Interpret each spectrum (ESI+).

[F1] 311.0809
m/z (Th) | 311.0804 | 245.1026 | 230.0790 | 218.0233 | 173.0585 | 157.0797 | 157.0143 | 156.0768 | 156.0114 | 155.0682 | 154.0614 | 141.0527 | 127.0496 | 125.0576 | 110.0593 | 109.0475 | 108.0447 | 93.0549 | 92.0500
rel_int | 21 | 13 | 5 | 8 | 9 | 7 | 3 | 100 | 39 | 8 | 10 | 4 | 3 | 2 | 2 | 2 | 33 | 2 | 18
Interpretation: [M+H]+ of C12H14N4O4S, probably Sulfadimethoxine, COc1cc(NS(=O)(=O)c2ccc(N)cc2)nc(OC)n1. tR 262 s.
Structure candidates for C12H14N4O4S [M+H]+, most likely first: Sulfadimethoxine, COc1cc(NS(=O)(=O)c2ccc(N)cc2)nc(OC)n1 0.79; sulphamoprine, COc1cc(OC)nc(NS(=O)(=O)c2ccc(N)cc2)n1 0.09; Sulfadoxine, COc1ncnc(NS(=O)(=O)c2ccc(N)cc2)c1OC 0.05; not listed 0.07
Peak assignments: m/z 92.0500 C6H6N+ from *c1ccc(N)cc1; m/z 108.0447 C6H6NO+; m/z 154.0614 C6H8N3O2+ from *Nc1cc(OC)nc(OC)n1; m/z 156.0114 C6H6NO2S+ from *S(=O)(=O)c1ccc(N)cc1; m/z 156.0768 C6H10N3O2+ from *Nc1cc(OC)nc(OC)n1; m/z 218.0233 C6H8N3O4S+ from *S(=O)(=O)Nc1cc(OC)nc(OC)n1; m/z 245.1026 C12H13N4O2+ (loss of H2O2S); m/z 311.0804 precursor

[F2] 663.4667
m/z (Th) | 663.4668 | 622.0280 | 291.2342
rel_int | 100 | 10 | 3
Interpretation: Best ion formula, uncertain: C33H68NaO11+. This ion alone may not settle the call. tR 486 s.

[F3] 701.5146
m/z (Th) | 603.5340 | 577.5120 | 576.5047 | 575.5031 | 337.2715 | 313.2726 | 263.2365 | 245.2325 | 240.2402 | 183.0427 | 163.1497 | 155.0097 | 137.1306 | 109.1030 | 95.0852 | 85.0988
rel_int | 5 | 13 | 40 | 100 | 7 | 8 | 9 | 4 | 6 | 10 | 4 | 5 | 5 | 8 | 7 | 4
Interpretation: Tentatively 1-palmitoyl-2-linoleoyl-glycero-3-phosphoethanol, CCCCCC=CCC=CCCCCCCCC(=O)OC(COC(=O)CCCCCCCCCCCCCCC)COP(=O)(O)OCC or a related isomer (C39H73O8P, [M+H]+). Class: Glycerophospholipids. tR 496 s.
Structure candidates for C39H73O8P [M+H]+, most likely first: 1-palmitoyl-2-linoleoyl-glycero-3-phosphoethanol, CCCCCC=CCC=CCCCCCCCC(=O)OC(COC(=O)CCCCCCCCCCCCCCC)COP(=O)(O)OCC 0.55; CCCCCC=CCC=CCCCCCCCC(=O)OCC(COP(=O)(O)OCC)OC(=O)CCCCCCCCCCCCCCC 0.13; CCCCCC=CCC=CCCCCCCCC(=O)OC(COC(=O)C(C)CCCCCCCCCCCCC)COP(=O)(O)OCC 0.03; not listed 0.29
Peak assignments: m/z 95.0852 C7H11+; m/z 155.0097 C3H8O5P+; m/z 183.0427 C5H12O5P+; m/z 263.2365 C18H31O+; m/z 313.2726 C19H37O3+; m/z 337.2715 C21H37O3+; m/z 575.5031 C37H67O4+; m/z 603.5340 C39H71O4+ (loss of H3PO4)

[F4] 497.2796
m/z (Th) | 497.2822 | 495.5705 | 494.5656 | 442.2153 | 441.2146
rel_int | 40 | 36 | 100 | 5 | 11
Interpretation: The ion is C28H43NaO4P+. This ion alone may not settle the call. Some main peaks are unassigned, so the spectrum may be mixed. tR 505 s.

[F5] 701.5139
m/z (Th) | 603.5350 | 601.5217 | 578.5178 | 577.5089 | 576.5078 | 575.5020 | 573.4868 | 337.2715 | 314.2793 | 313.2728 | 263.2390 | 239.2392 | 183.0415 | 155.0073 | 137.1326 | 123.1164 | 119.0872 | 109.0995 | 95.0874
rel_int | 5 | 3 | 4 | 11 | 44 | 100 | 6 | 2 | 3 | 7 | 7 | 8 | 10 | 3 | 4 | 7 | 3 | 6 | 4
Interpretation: Tentatively 1-palmitoyl-2-linoleoyl-glycero-3-phosphoethanol, CCCCCC=CCC=CCCCCCCCC(=O)OC(COC(=O)CCCCCCCCCCCCCCC)COP(=O)(O)OCC or a related isomer (C39H73O8P, [M+H]+). Class: Glycerophospholipids. tR 523 s.
Structure candidates for C39H73O8P [M+H]+, most likely first: 1-palmitoyl-2-linoleoyl-glycero-3-phosphoethanol, CCCCCC=CCC=CCCCCCCCC(=O)OC(COC(=O)CCCCCCCCCCCCCCC)COP(=O)(O)OCC 0.55; CCCCCC=CCC=CCCCCCCCC(=O)OCC(COP(=O)(O)OCC)OC(=O)CCCCCCCCCCCCCCC 0.13; CCCCCC=CCC=CCCCCCCCC(=O)OC(COC(=O)C(C)CCCCCCCCCCCCC)COP(=O)(O)OCC 0.03; not listed 0.29
Peak assignments: m/z 123.1164 C9H15+; m/z 183.0415 C5H12O5P+; m/z 313.2728 C19H37O3+; m/z 573.4868 C37H65O4+; m/z 575.5020 C37H67O4+; m/z 603.5350 C39H71O4+ (loss of H3PO4)

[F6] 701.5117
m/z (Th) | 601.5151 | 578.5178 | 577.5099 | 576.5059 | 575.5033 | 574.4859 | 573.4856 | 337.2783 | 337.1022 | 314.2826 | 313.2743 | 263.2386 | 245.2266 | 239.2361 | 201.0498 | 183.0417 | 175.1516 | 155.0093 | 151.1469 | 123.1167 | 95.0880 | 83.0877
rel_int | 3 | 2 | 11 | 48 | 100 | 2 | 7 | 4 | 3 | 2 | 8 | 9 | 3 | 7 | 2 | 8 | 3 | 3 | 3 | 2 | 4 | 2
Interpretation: Tentatively 1-palmitoyl-2-linoleoyl-glycero-3-phosphoethanol, CCCCCC=CCC=CCCCCCCCC(=O)OC(COC(=O)CCCCCCCCCCCCCCC)COP(=O)(O)OCC or a related isomer (C39H73O8P, [M+H]+). tR 555 s.
Structure candidates for C39H73O8P [M+H]+, most likely first: 1-palmitoyl-2-linoleoyl-glycero-3-phosphoethanol, CCCCCC=CCC=CCCCCCCCC(=O)OC(COC(=O)CCCCCCCCCCCCCCC)COP(=O)(O)OCC 0.56; CCCCCC=CCC=CCCCCCCCC(=O)OCC(COP(=O)(O)OCC)OC(=O)CCCCCCCCCCCCCCC 0.13; CCCCCC=CCC=CCCCCCCCC(=O)OC(COC(=O)C(C)CCCCCCCCCCCCC)COP(=O)(O)OCC 0.03; not listed 0.28
Peak assignments: m/z 183.0417 C5H12O5P+; m/z 239.2361 C16H31O+; m/z 263.2386 C18H31O+; m/z 313.2743 C19H37O3+; m/z 573.4856 C37H65O4+; m/z 575.5033 C37H67O4+

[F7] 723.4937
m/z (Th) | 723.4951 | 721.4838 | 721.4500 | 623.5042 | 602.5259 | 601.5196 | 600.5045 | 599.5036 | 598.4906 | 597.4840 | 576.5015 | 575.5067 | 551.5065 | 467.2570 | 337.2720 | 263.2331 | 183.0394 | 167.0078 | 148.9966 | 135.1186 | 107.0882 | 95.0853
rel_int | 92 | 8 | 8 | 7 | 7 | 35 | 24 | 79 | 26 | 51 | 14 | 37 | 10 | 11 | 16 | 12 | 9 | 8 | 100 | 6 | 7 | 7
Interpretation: Best ion formula, uncertain: C39H73NaO8P+. This ion alone may not settle the call. tR 557 s.
Peak assignments: m/z 95.0853 C7H11+; m/z 148.9966 C2H7NaO4P+; m/z 167.0078 C2H9NaO5P+; m/z 263.2331 C16H32NaO+; m/z 551.5065 C35H67O4+; m/z 575.5067 C37H67O4+; m/z 598.4906 C37H67NaO4+•; m/z 599.5036 C37H68NaO4+; m/z 601.5196 C37H70NaO4+; m/z 723.4951 precursor

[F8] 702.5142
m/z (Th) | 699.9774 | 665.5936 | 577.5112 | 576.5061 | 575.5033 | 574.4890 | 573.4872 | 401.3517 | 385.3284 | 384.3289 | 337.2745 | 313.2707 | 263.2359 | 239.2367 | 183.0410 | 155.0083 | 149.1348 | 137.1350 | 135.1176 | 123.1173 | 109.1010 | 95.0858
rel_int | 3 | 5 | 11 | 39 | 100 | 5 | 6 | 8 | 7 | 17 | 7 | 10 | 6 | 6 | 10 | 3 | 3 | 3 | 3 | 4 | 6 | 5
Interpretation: Tentatively 1-palmitoyl-2-linoleoyl-glycero-3-phosphoethanol, CCCCCC=CCC=CCCCCCCCC(=O)OC(COC(=O)CCCCCCCCCCCCCCC)COP(=O)(O)OCC or a related isomer (C39H73O8P, [M+H]+). What was isolated is the M+1 isotope of that ion. tR 579 s.

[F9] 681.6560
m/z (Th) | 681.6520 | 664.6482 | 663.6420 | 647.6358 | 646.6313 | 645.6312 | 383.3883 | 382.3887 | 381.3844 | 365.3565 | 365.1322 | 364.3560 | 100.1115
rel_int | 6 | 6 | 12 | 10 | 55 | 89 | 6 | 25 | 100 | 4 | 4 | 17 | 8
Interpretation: Tentatively CCCCCCC(O)CCCCCCCCCCC(=O)NCCCCCCNC(=O)CCCCCCCCCCC(O)CCCCCC or a related isomer (C42H84N2O4, [M+H]+). Class: Fatty Acyls. tR 580 s.
Structure candidates for C42H84N2O4 [M+H]+, most likely first: CCCCCCC(O)CCCCCCCCCCC(=O)NCCCCCCNC(=O)CCCCCCCCCCC(O)CCCCCC 0.51; CCCCCCCCC(O)CCCCCCCCC(=O)NCCCCCCNC(=O)CCCCCCCCC(O)CCCCCCCC 0.04; not listed 0.45
Peak assignments: m/z 100.1115 C6H14N+; m/z 364.3560 C24H46NO+; m/z 381.3844 C24H49N2O+; m/z 645.6312 C42H81N2O2+ (loss of 2 H2O); m/z 663.6420 C42H83N2O3+ (loss of H2O); m/z 681.6520 precursor

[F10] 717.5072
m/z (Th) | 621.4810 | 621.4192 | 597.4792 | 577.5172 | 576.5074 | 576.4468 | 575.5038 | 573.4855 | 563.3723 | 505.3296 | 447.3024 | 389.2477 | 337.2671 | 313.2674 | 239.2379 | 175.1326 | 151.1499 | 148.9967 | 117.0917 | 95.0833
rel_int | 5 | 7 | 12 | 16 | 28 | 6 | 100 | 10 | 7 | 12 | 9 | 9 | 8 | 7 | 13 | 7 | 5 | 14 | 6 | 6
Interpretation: Best ion formula, uncertain: C39H74O9P+. This scan alone may not settle the call. tR 585 s.
Structure candidates for C39H73O9P [M+H]+, most likely first: Phosphatidyl ethanol, CCCCCCC=CCCCCCCCC(=O)OC(COC(=O)CCCCCCCC=CCCCCCCCC)COP(=O)(O)OCCO 0.24; CCCCCCC=CCCCCCCCCCC(=O)OC(COC(=O)CCCCCCCC=CCCCCCC)COP(=O)(O)OCCO 0.18; not listed 0.58
Peak assignments: m/z 117.0917 C6H13O2+; m/z 175.1326 C9H19O3+; m/z 239.2379 C16H31O+; m/z 389.2477 C27H33O2+; m/z 505.3296 C26H50O7P+; m/z 563.3723 C29H56O8P+; m/z 573.4855 C37H65O4+; m/z 575.5038 C37H67O4+; m/z 577.5172 C37H69O4+

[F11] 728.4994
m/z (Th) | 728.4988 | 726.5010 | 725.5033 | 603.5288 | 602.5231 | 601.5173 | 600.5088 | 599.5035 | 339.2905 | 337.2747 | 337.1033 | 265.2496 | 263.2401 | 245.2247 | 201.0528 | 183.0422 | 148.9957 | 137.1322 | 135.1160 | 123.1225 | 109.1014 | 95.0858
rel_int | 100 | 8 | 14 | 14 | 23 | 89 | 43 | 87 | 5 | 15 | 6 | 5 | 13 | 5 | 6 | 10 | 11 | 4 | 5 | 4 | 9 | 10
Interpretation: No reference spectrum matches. No confident formula. Low-mass fragments fit 135.1160 C10H15+, 109.1014 C8H13+, 95.0858 C7H11+. tR 585 s.

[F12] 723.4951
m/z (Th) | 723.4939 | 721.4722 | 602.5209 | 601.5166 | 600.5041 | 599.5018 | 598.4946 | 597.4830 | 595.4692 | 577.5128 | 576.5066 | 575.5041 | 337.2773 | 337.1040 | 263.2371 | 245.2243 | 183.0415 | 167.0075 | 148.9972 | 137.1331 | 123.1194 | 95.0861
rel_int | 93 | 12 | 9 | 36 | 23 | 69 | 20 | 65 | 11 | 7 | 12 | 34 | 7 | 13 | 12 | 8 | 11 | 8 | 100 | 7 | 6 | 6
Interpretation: The ion is C41H72O8P+. This scan alone may not settle the call. tR 587 s.

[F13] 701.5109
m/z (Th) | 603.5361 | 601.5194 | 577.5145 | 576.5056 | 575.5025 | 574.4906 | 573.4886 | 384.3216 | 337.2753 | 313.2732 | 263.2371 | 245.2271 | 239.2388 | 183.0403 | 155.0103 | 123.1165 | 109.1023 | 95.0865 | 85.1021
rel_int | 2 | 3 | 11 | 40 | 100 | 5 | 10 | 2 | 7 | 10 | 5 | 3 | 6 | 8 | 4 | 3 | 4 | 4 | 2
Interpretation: Tentatively 1-palmitoyl-2-linoleoyl-glycero-3-phosphoethanol, CCCCCC=CCC=CCCCCCCCC(=O)OC(COC(=O)CCCCCCCCCCCCCCC)COP(=O)(O)OCC or a related isomer (C39H73O8P, [M+H]+). tR 588 s.
Structure candidates for C39H73O8P [M+H]+, most likely first: 1-palmitoyl-2-linoleoyl-glycero-3-phosphoethanol, CCCCCC=CCC=CCCCCCCCC(=O)OC(COC(=O)CCCCCCCCCCCCCCC)COP(=O)(O)OCC 0.56; CCCCCC=CCC=CCCCCCCCC(=O)OCC(COP(=O)(O)OCC)OC(=O)CCCCCCCCCCCCCCC 0.13; CCCCCC=CCC=CCCCCCCCC(=O)OC(COC(=O)C(C)CCCCCCCCCCCCC)COP(=O)(O)OCC 0.03; not listed 0.28
Peak assignments: m/z 263.2371 C18H31O+; m/z 313.2732 C19H37O3+; m/z 337.2753 C21H37O3+; m/z 573.4886 C37H65O4+; m/z 575.5025 C37H67O4+

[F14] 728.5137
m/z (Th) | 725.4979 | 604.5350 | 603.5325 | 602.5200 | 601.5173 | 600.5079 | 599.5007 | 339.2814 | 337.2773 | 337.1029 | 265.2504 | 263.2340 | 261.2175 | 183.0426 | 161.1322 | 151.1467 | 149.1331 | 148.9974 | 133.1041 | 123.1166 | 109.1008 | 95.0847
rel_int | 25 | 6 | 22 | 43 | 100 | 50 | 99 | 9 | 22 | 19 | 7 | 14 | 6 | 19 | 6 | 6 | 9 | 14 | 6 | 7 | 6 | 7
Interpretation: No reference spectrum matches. No confident formula. Low-mass fragments fit 161.1322 C12H17+, 149.1331 C11H17+, 123.1166 C9H15+, 109.1008 C8H13+, 95.0847 C7H11+. tR 589 s.

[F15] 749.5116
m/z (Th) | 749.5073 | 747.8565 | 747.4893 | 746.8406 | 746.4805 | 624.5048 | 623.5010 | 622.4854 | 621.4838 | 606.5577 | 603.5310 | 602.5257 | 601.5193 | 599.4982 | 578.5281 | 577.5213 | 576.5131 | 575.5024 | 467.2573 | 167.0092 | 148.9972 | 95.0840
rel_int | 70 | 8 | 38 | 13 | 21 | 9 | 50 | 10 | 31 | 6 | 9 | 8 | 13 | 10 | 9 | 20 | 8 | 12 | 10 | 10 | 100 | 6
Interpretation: Ion C41H75NaO8P+, likely [M+Na]+ of C41H75O8P; structure open. tR 612 s.
Structure candidates for C41H75O8P [M+Na]+, most likely first: CCCCCC=CCC=CCCCCCCCC(=O)OC(COC(=O)CCCCCCCC=CCCCCCCCC)COP(=O)(O)OCC 0.30; CCC=CCC=CCC=CCCCCCCCCCC(=O)OC(COC(=O)CCCCCCCCCCCCCCC)COP(=O)(O)OCC 0.08; CCCC=CCC=CCCCCCCCC(=O)OC(COC(=O)CCCCCCCCCC=CCCCCCCCC)COP(=O)(O)OCC 0.04; not listed 0.58
Peak assignments: m/z 148.9972 C2H7NaO4P+; m/z 467.2573 C25H40O6P+; m/z 577.5213 C37H69O4+; m/z 749.5073 precursor

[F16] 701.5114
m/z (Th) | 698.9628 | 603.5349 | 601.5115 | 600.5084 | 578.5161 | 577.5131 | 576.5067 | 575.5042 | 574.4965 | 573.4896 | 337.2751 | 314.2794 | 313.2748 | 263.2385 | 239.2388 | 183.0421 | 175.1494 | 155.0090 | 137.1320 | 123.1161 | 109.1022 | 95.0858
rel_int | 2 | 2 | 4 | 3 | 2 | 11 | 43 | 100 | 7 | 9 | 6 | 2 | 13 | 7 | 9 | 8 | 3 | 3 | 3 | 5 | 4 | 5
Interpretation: Tentatively 1-palmitoyl-2-linoleoyl-glycero-3-phosphoethanol, CCCCCC=CCC=CCCCCCCCC(=O)OC(COC(=O)CCCCCCCCCCCCCCC)COP(=O)(O)OCC or a related isomer (C39H73O8P, [M+H]+). tR 617 s.
Structure candidates for C39H73O8P [M+H]+, most likely first: 1-palmitoyl-2-linoleoyl-glycero-3-phosphoethanol, CCCCCC=CCC=CCCCCCCCC(=O)OC(COC(=O)CCCCCCCCCCCCCCC)COP(=O)(O)OCC 0.56; CCCCCC=CCC=CCCCCCCCC(=O)OCC(COP(=O)(O)OCC)OC(=O)CCCCCCCCCCCCCCC 0.13; CCCCCC=CCC=CCCCCCCCC(=O)OC(COC(=O)C(C)CCCCCCCCCCCCC)COP(=O)(O)OCC 0.03; not listed 0.28
Peak assignments: m/z 95.0858 C7H11+; m/z 123.1161 C9H15+; m/z 183.0421 C5H12O5P+; m/z 263.2385 C18H31O+; m/z 313.2748 C19H37O3+; m/z 337.2751 C21H37O3+; m/z 573.4896 C37H65O4+; m/z 575.5042 C37H67O4+

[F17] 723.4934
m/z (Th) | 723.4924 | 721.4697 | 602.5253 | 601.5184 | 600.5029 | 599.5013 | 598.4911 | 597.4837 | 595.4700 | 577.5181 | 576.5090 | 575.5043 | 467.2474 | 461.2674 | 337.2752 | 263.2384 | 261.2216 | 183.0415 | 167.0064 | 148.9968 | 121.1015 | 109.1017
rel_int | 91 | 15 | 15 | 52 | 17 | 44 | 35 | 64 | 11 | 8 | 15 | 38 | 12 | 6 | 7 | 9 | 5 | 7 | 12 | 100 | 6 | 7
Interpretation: Tentatively CCCCCC=CCC=CCCCCCCCC(=O)OCC(COP(=O)(O)OCC)OC(=O)CCCCCCCCCCCCCCC or a related isomer (C39H73O8P, [M+Na]+). This ion alone may not settle the call. tR 618 s.
Peak assignments: m/z 109.1017 C8H13+; m/z 121.1015 C9H13+; m/z 148.9968 C2H7NaO4P+; m/z 261.2216 C18H29O+; m/z 263.2384 C18H31O+; m/z 337.2752 C21H37O3+; m/z 461.2674 C23H42O7P+; m/z 598.4911 C37H67NaO4+•; m/z 599.5013 C37H68NaO4+; m/z 601.5184 C37H70NaO4+; m/z 723.4924 precursor

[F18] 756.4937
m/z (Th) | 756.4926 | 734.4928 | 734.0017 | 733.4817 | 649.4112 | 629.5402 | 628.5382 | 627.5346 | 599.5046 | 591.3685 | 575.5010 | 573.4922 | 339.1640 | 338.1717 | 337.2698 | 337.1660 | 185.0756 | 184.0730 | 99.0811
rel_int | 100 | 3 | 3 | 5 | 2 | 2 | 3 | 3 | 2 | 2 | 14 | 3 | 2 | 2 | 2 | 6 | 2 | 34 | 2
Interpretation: A weak lead: LPC 36:10, C44H70NO7P, [M+H]+. This scan alone may not settle the call. tR 618 s.
Peak assignments: m/z 99.0811 C6H11O+; m/z 184.0730 C5H15NO4P+; m/z 573.4922 C40H63NO+•; m/z 575.5010 C37H67O4+; m/z 599.5046 C39H67O4+; m/z 627.5346 C41H71O4+; m/z 756.4926 precursor

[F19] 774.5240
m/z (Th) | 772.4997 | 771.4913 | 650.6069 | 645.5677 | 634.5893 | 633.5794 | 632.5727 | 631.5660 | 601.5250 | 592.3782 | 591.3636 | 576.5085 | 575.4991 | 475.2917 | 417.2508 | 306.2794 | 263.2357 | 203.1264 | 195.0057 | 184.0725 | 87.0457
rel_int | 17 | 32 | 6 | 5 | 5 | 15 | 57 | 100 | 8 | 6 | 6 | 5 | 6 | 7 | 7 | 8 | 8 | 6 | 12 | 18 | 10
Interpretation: Best ion formula, uncertain: C41H77NO10P+. This scan alone may not settle the call. Some main peaks are unassigned, so the spectrum may be mixed. tR 630 s.

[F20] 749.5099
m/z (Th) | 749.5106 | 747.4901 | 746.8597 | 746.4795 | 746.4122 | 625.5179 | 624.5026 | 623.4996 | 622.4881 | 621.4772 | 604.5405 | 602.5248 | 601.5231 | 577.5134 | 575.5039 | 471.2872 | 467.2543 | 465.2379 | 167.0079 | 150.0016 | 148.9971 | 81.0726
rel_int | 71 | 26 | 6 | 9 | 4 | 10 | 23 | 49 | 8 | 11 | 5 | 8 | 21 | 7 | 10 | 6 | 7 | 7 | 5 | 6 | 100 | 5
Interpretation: Ion C41H75NaO8P+, likely [M+Na]+ of C41H75O8P; structure open. Class: Glycerophospholipids. tR 645 s.
Structure candidates for C41H75O8P [M+Na]+, most likely first: CCCCCC=CCC=CCCCCCCCC(=O)OC(COC(=O)CCCCCCCC=CCCCCCCCC)COP(=O)(O)OCC 0.30; CCC=CCC=CCC=CCCCCCCCCCC(=O)OC(COC(=O)CCCCCCCCCCCCCCC)COP(=O)(O)OCC 0.08; CCCC=CCC=CCCCCCCCC(=O)OC(COC(=O)CCCCCCCCCC=CCCCCCCCC)COP(=O)(O)OCC 0.04; not listed 0.58
Peak assignments: m/z 148.9971 C2H7NaO4P+; m/z 167.0079 C2H9NaO5P+; m/z 465.2379 C23H39NaO6P+; m/z 625.5179 C39H70NaO4+; m/z 749.5106 precursor

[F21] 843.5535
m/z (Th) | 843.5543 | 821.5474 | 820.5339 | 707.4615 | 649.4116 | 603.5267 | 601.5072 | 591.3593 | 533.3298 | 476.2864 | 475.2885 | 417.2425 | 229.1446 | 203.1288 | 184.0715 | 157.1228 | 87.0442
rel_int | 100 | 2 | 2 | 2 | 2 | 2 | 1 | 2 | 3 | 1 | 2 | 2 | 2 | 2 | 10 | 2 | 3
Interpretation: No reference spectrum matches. No confident formula. Low-mass fragments fit 157.1228 C9H17O2+, 87.0442 C4H7O2+. tR 647 s.

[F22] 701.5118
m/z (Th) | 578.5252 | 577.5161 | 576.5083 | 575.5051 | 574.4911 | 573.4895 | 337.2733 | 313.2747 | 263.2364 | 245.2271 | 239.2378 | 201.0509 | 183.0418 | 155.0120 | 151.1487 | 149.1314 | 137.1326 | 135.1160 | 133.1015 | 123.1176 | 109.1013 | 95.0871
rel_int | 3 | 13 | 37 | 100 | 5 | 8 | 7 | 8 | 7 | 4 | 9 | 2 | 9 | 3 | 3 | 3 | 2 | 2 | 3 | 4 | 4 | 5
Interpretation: Tentatively 1-palmitoyl-2-linoleoyl-glycero-3-phosphoethanol, CCCCCC=CCC=CCCCCCCCC(=O)OC(COC(=O)CCCCCCCCCCCCCCC)COP(=O)(O)OCC or a related isomer (C39H73O8P, [M+H]+). tR 650 s.
Structure candidates for C39H73O8P [M+H]+, most likely first: 1-palmitoyl-2-linoleoyl-glycero-3-phosphoethanol, CCCCCC=CCC=CCCCCCCCC(=O)OC(COC(=O)CCCCCCCCCCCCCCC)COP(=O)(O)OCC 0.56; CCCCCC=CCC=CCCCCCCCC(=O)OCC(COP(=O)(O)OCC)OC(=O)CCCCCCCCCCCCCCC 0.13; CCCCCC=CCC=CCCCCCCCC(=O)OC(COC(=O)C(C)CCCCCCCCCCCCC)COP(=O)(O)OCC 0.03; not listed 0.28
Peak assignments: m/z 123.1176 C9H15+; m/z 183.0418 C5H12O5P+; m/z 239.2378 C16H31O+; m/z 263.2364 C18H31O+; m/z 313.2747 C19H37O3+; m/z 337.2733 C21H37O3+; m/z 573.4895 C37H65O4+; m/z 575.5051 C37H67O4+; m/z 577.5161 C37H69O4+

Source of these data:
Acquired on: maXis
Study design: Global FoodOmics survey of metabolites in many fruits and vegetables, extracted with ethanol. Each run is a different food item, with no experimental treatment groups, plus blanks and a standard mix.
Run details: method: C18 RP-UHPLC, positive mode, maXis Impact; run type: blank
Title: GFOP - Food - Plate12 fruit vegetable
